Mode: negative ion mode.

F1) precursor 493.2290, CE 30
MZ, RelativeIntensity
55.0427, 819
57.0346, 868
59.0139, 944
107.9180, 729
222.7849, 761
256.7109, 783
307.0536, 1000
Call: Tentative composition C22H37O12-. This ion alone may not settle the call. Much of the strong signal is not assigned to this ion. The spectrum may be mixed. It comes off at 1085 s.

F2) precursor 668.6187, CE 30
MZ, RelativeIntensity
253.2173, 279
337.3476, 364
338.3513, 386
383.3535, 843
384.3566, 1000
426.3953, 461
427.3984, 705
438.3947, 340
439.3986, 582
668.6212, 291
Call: Ion formula C41H82NO5-; adduct and structure open. It comes off at 1071 s.

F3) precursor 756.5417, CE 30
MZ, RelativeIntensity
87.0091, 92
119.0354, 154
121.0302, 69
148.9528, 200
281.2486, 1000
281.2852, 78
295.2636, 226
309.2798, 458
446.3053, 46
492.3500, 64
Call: No annotation. The spectrum may be mixed. It comes off at 1069 s.

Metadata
Source: Caenorhabditis elegans
Mass spectrometer: Thermo Orbitrap ID-X Tribrid
Sample: method: negative mode lipidomics, C18; medium: NGM plates with OP50, 51 mM NaCl; material: whole worms (day 1 adults); genotype: osm-8(dr170) ptr-23(dr180) double mutant; time: day 1 adult; sample source: C.Elegans tissue
Project: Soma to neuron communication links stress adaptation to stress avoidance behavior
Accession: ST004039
